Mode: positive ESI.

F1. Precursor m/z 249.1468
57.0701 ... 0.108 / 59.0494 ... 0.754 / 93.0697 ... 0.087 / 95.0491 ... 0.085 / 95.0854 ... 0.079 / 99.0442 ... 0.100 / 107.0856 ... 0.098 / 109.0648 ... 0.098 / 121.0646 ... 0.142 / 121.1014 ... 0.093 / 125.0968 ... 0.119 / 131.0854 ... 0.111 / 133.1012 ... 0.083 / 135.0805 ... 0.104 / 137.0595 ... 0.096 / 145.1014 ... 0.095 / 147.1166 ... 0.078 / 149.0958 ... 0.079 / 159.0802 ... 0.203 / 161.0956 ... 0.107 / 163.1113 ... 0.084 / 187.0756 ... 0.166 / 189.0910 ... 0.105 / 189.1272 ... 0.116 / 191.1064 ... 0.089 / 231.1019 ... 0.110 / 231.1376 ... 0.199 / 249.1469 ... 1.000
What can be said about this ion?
By mass alone: 163.1113 C11H15O+, 161.0956 C11H13O+, 149.0958 C10H13O+, 147.1166 C11H15+, 145.1014 C11H13+, 137.0595 C8H9O2+, 135.0805 C9H11O+, 133.1012 C10H13+, 131.0854 C10H11+, 121.1014 C9H13+, 121.0646 C8H9O+, 109.0648 C7H9O+, 107.0856 C8H11+, 99.0442 C5H7O2+, 95.0854 C7H11+, 95.0491 C6H7O+, 93.0697 C7H9+, 59.0494 C3H7O+, 57.0701 C4H9+. Eluted at 298 s.

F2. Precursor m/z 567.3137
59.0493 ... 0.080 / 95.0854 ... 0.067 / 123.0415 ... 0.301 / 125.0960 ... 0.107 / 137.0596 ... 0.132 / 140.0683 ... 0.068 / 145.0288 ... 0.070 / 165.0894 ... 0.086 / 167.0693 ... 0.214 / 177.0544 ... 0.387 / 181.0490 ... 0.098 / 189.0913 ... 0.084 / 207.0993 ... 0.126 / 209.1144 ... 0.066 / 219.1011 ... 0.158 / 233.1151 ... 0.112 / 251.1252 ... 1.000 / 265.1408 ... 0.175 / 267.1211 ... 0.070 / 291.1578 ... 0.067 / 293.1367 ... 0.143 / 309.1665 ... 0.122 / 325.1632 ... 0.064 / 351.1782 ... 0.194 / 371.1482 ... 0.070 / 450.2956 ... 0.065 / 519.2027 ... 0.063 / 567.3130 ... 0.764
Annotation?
By mass alone: 137.0596 C8H9O2+, 125.0960 C8H13O+, 95.0854 C7H11+, 59.0493 C3H7O+. Eluted at 299 s.

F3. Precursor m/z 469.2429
55.0545 ... 0.144 C4H7+ / 67.0543 ... 0.095 C5H7+ / 69.0336 ... 0.048 C4H5O+ / 79.0542 ... 0.067 C6H7+ / 81.0698 ... 0.126 C6H9+ / 83.0854 ... 0.192 C6H11+ / 91.0541 ... 0.077 C7H7+ / 93.0698 ... 0.105 C7H9+ / 97.1011 ... 0.444 C7H13+ / 105.0699 ... 0.065 C8H9+ / 107.0854 ... 0.183 C8H11+ / 109.1012 ... 0.054 C8H13+ / 111.0804 ... 0.062 C7H11O+ / 119.0854 ... 0.076 C9H11+ / 125.0960 ... 0.580 C8H13O+ / 133.1011 ... 0.263 C10H13+ / 135.0804 ... 0.070 C9H11O+ / 151.1116 ... 0.111 C10H15O+ / 153.0907 ... 0.056 C9H13O2+ / 161.0959 ... 0.172 C11H13O+ / 171.1013 ... 0.051 C9H15O3+ / 179.1064 ... 0.116 C11H15O2+ / 189.0912 ... 0.099 C12H13O2+ / 189.1119 ... 0.432 C9H17O4+ / 225.1114 ... 0.165 C12H17O4+ / 227.1274 ... 0.241 C12H19O4+ / 281.1365 ... 0.076 / 469.2406 ... 1.000 precursor
Best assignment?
Tentative composition C24H37O9+. Eluted at 300 s.

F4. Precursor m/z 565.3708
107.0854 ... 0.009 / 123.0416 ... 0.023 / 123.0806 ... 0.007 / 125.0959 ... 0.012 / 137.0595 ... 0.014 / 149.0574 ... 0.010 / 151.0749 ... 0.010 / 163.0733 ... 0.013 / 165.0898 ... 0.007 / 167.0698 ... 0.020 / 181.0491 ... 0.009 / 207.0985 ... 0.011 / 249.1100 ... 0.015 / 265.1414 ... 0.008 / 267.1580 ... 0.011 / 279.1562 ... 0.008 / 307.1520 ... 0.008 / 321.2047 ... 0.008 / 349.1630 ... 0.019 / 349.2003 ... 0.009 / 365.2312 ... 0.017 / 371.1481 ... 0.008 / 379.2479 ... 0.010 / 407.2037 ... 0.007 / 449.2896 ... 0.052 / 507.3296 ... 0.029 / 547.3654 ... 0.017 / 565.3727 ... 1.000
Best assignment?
By mass alone: 137.0595 C8H9O2+, 125.0959 C8H13O+, 123.0806 C8H11O+, 107.0854 C8H11+. Eluted at 300 s.

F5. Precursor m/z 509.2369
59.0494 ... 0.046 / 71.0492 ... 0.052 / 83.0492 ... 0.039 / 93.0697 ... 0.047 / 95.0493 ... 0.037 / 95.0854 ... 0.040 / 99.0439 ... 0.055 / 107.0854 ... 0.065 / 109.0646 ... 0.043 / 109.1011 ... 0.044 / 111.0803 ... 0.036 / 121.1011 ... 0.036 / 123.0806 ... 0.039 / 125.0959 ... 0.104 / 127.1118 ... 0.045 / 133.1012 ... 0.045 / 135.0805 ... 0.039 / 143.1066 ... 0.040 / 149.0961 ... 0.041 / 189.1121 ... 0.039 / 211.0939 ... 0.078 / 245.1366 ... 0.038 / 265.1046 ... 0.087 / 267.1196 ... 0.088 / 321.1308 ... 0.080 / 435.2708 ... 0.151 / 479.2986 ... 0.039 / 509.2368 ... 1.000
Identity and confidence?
By mass alone: 149.0961 C10H13O+, 143.1066 C8H15O2+, 135.0805 C9H11O+, 133.1012 C10H13+, 127.1118 C8H15O+, 125.0959 C8H13O+, 123.0806 C8H11O+, 121.1011 C9H13+, 111.0803 C7H11O+, 109.1011 C8H13+, 109.0646 C7H9O+, 107.0854 C8H11+, 99.0439 C5H7O2+, 95.0854 C7H11+, 95.0493 C6H7O+, 93.0697 C7H9+, 83.0492 C5H7O+, 71.0492 C4H7O+, 59.0494 C3H7O+. Eluted at 301 s.

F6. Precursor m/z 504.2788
81.0698 ... 0.121 C6H9+ / 83.0854 ... 0.112 C6H11+ / 93.0698 ... 0.174 C7H9+ / 95.0854 ... 0.142 C7H11+ / 97.1011 ... 0.207 C7H13+ / 99.0439 ... 0.125 C5H7O2+ / 107.0854 ... 0.279 C8H11+ / 109.0649 ... 0.128 C7H9O+ / 109.1011 ... 0.132 C8H13+ / 119.0857 ... 0.125 C9H11+ / 121.1010 ... 0.106 C9H13+ / 125.0959 ... 0.520 C8H13O+ / 133.1010 ... 0.254 C10H13+ / 135.0802 ... 0.122 C9H11O+ / 137.0596 ... 0.130 C8H9O2+ / 149.0961 ... 0.121 C10H13O+ / 151.1115 ... 0.132 C10H15O+ / 161.0961 ... 0.199 C11H13O+ / 163.1117 ... 0.122 C11H15O+ / 179.1064 ... 0.142 C11H15O2+ / 189.1121 ... 0.412 C9H17O4+ / 225.1114 ... 0.154 C12H17O4+ / 227.1275 ... 1.000 C12H19O4+ / 245.1380 ... 0.750 C12H21O5+ / 249.1094 ... 0.123 / 299.1486 ... 0.622 C15H23O6+ / 445.2956 ... 0.117 / 469.2429 ... 0.488 C24H37O9+ (H2O + NH3 lost)
Identity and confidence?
Likely formula C24H38O10 ([M+NH4]+, ion C24H42NO10+). This scan alone may not settle the call. Eluted at 301 s.

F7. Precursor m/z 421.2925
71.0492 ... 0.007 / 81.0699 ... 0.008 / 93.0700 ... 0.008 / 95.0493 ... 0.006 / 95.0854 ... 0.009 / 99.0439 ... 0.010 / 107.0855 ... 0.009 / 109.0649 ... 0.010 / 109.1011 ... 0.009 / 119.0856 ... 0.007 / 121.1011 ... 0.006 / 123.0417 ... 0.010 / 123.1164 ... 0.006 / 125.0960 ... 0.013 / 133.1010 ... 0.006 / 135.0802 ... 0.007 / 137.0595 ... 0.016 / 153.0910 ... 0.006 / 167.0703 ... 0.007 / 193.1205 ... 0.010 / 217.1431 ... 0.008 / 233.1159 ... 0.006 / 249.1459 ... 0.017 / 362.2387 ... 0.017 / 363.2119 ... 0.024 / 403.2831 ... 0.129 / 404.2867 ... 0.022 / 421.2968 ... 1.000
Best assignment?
By mass alone: 167.0703 C9H11O3+, 135.0802 C9H11O+, 125.0960 C8H13O+, 119.0856 C9H11+, 109.1011 C8H13+, 109.0649 C7H9O+, 107.0855 C8H11+, 99.0439 C5H7O2+, 95.0854 C7H11+, 93.0700 C7H9+, 81.0699 C6H9+, 71.0492 C4H7O+. Eluted at 302 s.

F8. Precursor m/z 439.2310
67.0543 ... 0.043 C5H7+ / 81.0699 ... 0.053 C6H9+ / 83.0854 ... 0.106 C6H11+ / 93.0698 ... 0.059 C7H9+ / 95.0491 ... 0.033 C6H7O+ / 95.0855 ... 0.092 C7H11+ / 97.1012 ... 0.049 C7H13+ / 107.0854 ... 0.065 C8H11+ / 109.0647 ... 0.036 C7H9O+ / 109.1010 ... 0.052 C8H13+ / 111.0804 ... 0.060 C7H11O+ / 119.0853 ... 0.036 C9H11+ / 121.1012 ... 0.068 C9H13+ / 125.0958 ... 0.070 C8H13O+ / 135.1166 ... 0.086 C10H15+ / 145.1012 ... 0.036 C11H13+ / 149.0960 ... 0.070 C10H13O+ / 163.1115 ... 0.121 C11H15O+ / 175.0957 ... 0.037 C8H15O4+ / 181.1219 ... 0.038 C11H17O2+ / 189.1111 ... 0.042 C9H17O4+ / 195.0993 ... 0.045 C9H16NaO3+ / 211.0941 ... 0.063 C9H16NaO4+ / 213.1118 ... 0.118 C11H17O4+ / 227.1274 ... 0.217 C12H19O4+ / 251.1257 ... 0.053 C12H20NaO4+ (C9H16O4 lost) / 267.1188 ... 0.040 / 439.2278 ... 1.000 precursor
Annotation?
Likely formula C21H36O8 ([M+Na]+, ion C21H36NaO8+). This scan alone may not settle the call. Eluted at 302 s.

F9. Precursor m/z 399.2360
55.0545 ... 0.180 C4H7+ / 57.0701 ... 0.067 C4H9+ / 59.0494 ... 0.066 C3H7O+ / 67.0543 ... 0.616 C5H7+ / 69.0335 ... 0.081 C4H5O+ / 71.0492 ... 0.063 C4H7O+ / 81.0699 ... 0.160 C6H9+ / 83.0855 ... 0.266 C6H11+ / 93.0698 ... 0.089 C7H9+ / 95.0855 ... 0.107 C7H11+ / 97.1011 ... 0.569 C7H13+ / 99.0439 ... 0.070 C5H7O2+ / 107.0855 ... 0.172 C8H11+ / 109.1011 ... 1.000 C8H13+ / 111.0804 ... 0.104 C7H11O+ / 119.0855 ... 0.091 C9H11+ / 125.0960 ... 0.736 C8H13O+ / 135.0803 ... 0.079 C9H11O+ / 137.0960 ... 0.075 C9H13O+ / 143.1065 ... 0.057 C8H15O2+ / 153.0908 ... 0.089 C9H13O2+ / 155.1066 ... 0.101 C9H15O2+ / 171.1018 ... 0.080 C9H15O3+ / 173.1172 ... 0.244 C9H17O3+ / 189.1120 ... 0.595 C9H17O4+ / 199.0734 ... 0.073 / 227.1275 ... 0.366 C12H19O4+ (C9H16O3 lost) / 399.2392 ... 0.908 precursor
Annotation?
Likely formula C21H34O7 ([M+H]+, ion C21H35O7+). This scan alone may not settle the call. Eluted at 303 s.

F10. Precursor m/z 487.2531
55.0545 ... 0.099 C4H7+ / 67.0543 ... 0.093 C5H7+ / 81.0699 ... 0.104 C6H9+ / 83.0854 ... 0.150 C6H11+ / 93.0698 ... 0.117 C7H9+ / 95.0854 ... 0.083 C7H11+ / 97.1011 ... 0.265 C7H13+ / 99.0440 ... 0.122 C5H7O2+ / 107.0855 ... 0.210 C8H11+ / 109.1012 ... 0.115 C8H13+ / 119.0855 ... 0.092 C9H11+ / 123.0803 ... 0.087 C8H11O+ / 125.0960 ... 0.486 C8H13O+ / 133.1011 ... 0.207 C10H13+ / 135.0804 ... 0.078 C9H11O+ / 143.1066 ... 0.084 C8H15O2+ / 151.1115 ... 0.123 C10H15O+ / 161.0960 ... 0.168 C11H13O+ / 163.1117 ... 0.087 C11H15O+ / 179.1064 ... 0.091 C11H15O2+ / 189.1120 ... 0.430 C9H17O4+ / 225.1119 ... 0.095 C12H17O4+ / 227.1275 ... 1.000 C12H19O4+ / 228.1306 ... 0.074 / 245.1381 ... 0.276 C12H21O5+ / 299.1484 ... 0.219 C15H23O6+ (C9H16O4 lost) / 469.2420 ... 0.472 C24H37O9+ (H2O lost) / 470.2457 ... 0.073
Identity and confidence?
Tentative composition C24H39O10+. Eluted at 304 s.

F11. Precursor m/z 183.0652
67.0543 ... 0.056 C5H7+ (C4H4O4 lost) / 71.0492 ... 0.076 C4H7O+ (C5H4O3 lost) / 72.9371 ... 0.055 / 81.0699 ... 0.120 C6H9+ (C3H2O4 lost) / 93.0698 ... 0.167 C7H9+ (C2H2O4 lost) / 95.0491 ... 0.534 C6H7O+ (C3H4O3 lost) / 95.0855 ... 0.230 C7H11+ (C2O4 lost) / 97.0647 ... 0.173 C6H9O+ (C3H2O3 lost) / 99.0440 ... 0.185 C5H7O2+ (C4H4O2 lost) / 109.1010 ... 0.091 / 113.9636 ... 0.299 / 119.0855 ... 0.132 / 123.0439 ... 1.000 C7H7O2+ (C2H4O2 lost) / 123.0803 ... 0.377 / 125.0596 ... 0.417 C7H9O2+ (C2H2O2 lost) / 131.9742 ... 0.200 / 137.0960 ... 0.274 / 137.1323 ... 0.102 / 140.0467 ... 0.223 C7H8O3+• / 141.0910 ... 0.067 / 141.9586 ... 0.075 / 147.0803 ... 0.123 / 154.9900 ... 0.077 / 155.0701 ... 0.431 C8H11O3+ (CO lost) / 155.1063 ... 0.114 / 159.9690 ... 0.136 / 165.0909 ... 0.513 / 183.0653 ... 0.179 precursor
What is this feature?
Tentatively Syringaldehyde, COc1cc(C=O)cc(OC)c1O or a related isomer (C9H10O4, [M+H]+). Eluted at 305 s.
Candidates for C9H10O4 [M+H]+, with the chance of each: 0.19 Syringaldehyde, COc1cc(C=O)cc(OC)c1O; 0.81 not listed

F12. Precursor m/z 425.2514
55.0546 ... 0.057 C4H7+ / 71.0492 ... 0.048 C4H7O+ / 79.0542 ... 0.059 C6H7+ / 81.0699 ... 0.070 C6H9+ / 83.0491 ... 0.043 C5H7O+ / 83.0855 ... 0.038 C6H11+ / 93.0698 ... 0.074 C7H9+ / 95.0492 ... 0.044 C6H7O+ / 95.0855 ... 0.090 C7H11+ / 97.1012 ... 0.072 C7H13+ / 99.0441 ... 0.070 C5H7O2+ / 107.0855 ... 0.102 C8H11+ / 109.0647 ... 0.049 C7H9O+ / 119.0856 ... 0.046 C9H11+ / 121.1011 ... 0.059 C9H13+ / 125.0960 ... 0.098 C8H13O+ / 127.1116 ... 0.042 C8H15O+ / 133.1014 ... 0.045 C10H13+ / 135.0806 ... 0.044 C9H11O+ / 135.1167 ... 0.127 C10H15+ / 145.0282 ... 0.106 C9H5O2+ / 145.1011 ... 0.092 C11H13+ / 163.1116 ... 0.224 C11H15O+ / 177.0544 ... 0.435 C10H9O3+ / 181.1220 ... 0.048 C11H17O2+ / 209.1163 ... 0.053 C12H17O3+ / 227.1275 ... 0.326 C12H19O4+ (C11H18O3 lost) / 425.2529 ... 1.000 precursor
Best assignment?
Likely formula C23H36O7 ([M+H]+, ion C23H37O7+). Eluted at 305 s.

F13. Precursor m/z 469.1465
55.0545 ... 0.011 C4H7+ / 67.0542 ... 0.009 C5H7+ / 81.0698 ... 0.013 C6H9+ / 83.0854 ... 0.015 C6H11+ / 93.0698 ... 0.011 C7H9+ / 95.0855 ... 0.008 C7H11+ / 97.1011 ... 0.033 C7H13+ / 99.0439 ... 0.007 C5H7O2+ / 107.0854 ... 0.016 C8H11+ / 109.1012 ... 0.008 C8H13+ / 111.0804 ... 0.007 C7H11O+ / 119.0854 ... 0.007 C9H11+ / 123.0801 ... 0.006 C8H11O+ / 125.0960 ... 0.045 C8H13O+ / 129.0521 ... 0.017 C4H10NaO3+ / 133.1010 ... 0.021 C10H13+ / 151.1117 ... 0.011 C10H15O+ / 161.0960 ... 0.015 C11H13O+ / 179.1064 ... 0.009 C11H15O2+ / 189.0911 ... 0.009 C12H13O2+ / 189.1120 ... 0.035 C9H17O4+ / 225.1112 ... 0.012 C12H17O4+ / 227.1275 ... 0.020 C12H19O4+ / 233.0782 ... 0.029 C11H14NaO4+ / 277.0673 ... 0.013 C12H14NaO6+ (C11H12O3 lost) / 347.1100 ... 0.007 C16H20NaO7+ (C7H6O2 lost) / 381.0929 ... 0.010 C19H18NaO7+ (C4H8O2 lost) / 469.1465 ... 1.000 precursor
Annotation?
Likely formula C23H26O9 ([M+Na]+, ion C23H26NaO9+). Eluted at 306 s.

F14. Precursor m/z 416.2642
55.0545 ... 0.101 C4H7+ / 67.0543 ... 0.080 C5H7+ / 81.0698 ... 0.082 C6H9+ / 83.0854 ... 0.105 C6H11+ / 85.0647 ... 0.108 C5H9O+ / 93.0698 ... 0.087 C7H9+ / 97.1011 ... 0.151 C7H13+ / 99.0440 ... 0.418 C5H7O2+ / 101.0597 ... 0.182 C5H9O2+ / 107.0854 ... 0.077 C8H11+ / 109.1010 ... 0.107 C8H13+ / 113.0596 ... 0.130 C6H9O2+ / 125.0960 ... 0.214 C8H13O+ / 133.1010 ... 0.154 C10H13+ / 147.1169 ... 0.073 C11H15+ / 167.0701 ... 1.000 C9H11O3+ / 173.0596 ... 0.208 C11H9O2+ / 175.1115 ... 0.209 C12H15O+ / 181.0493 ... 0.479 C9H9O4+ / 189.1121 ... 0.197 C9H17O4+ / 191.0701 ... 0.090 C11H11O3+ / 193.1222 ... 0.321 C12H17O2+ / 211.1327 ... 0.595 C12H19O3+ / 227.1276 ... 0.161 C12H19O4+ (C9H19NO3 lost) / 233.0807 ... 0.110 / 245.1373 ... 0.066 C12H21O5+ (C9H17NO2 lost) / 387.1432 ... 0.133 / 399.2392 ... 0.090
Which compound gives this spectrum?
Likely formula C21H34O7 ([M+NH4]+, ion C21H38NO7+). Eluted at 306 s.

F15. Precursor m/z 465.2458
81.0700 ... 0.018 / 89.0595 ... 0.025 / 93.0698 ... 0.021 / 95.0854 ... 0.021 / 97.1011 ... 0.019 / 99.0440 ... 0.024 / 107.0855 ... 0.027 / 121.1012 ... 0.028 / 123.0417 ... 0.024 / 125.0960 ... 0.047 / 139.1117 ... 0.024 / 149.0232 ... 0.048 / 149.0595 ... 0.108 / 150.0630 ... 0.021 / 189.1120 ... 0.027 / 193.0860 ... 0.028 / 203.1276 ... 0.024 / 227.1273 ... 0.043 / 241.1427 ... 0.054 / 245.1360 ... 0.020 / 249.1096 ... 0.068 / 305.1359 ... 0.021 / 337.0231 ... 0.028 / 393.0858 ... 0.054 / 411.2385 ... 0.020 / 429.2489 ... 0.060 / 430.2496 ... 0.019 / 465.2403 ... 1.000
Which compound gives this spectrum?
Tentative formulas, best first: C23H38NaO8+ (86% of fragment height). By mass alone: 139.1117 C9H15O+, 125.0960 C8H13O+, 121.1012 C9H13+, 107.0855 C8H11+, 99.0440 C5H7O2+, 97.1011 C7H13+, 95.0854 C7H11+, 93.0698 C7H9+, 89.0595 C4H9O2+, 81.0700 C6H9+. Commonly read as 89.0595 (polyethylene glycol unit), though other structures fit. Eluted at 307 s.

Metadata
Acquired on: Q Exactive
Study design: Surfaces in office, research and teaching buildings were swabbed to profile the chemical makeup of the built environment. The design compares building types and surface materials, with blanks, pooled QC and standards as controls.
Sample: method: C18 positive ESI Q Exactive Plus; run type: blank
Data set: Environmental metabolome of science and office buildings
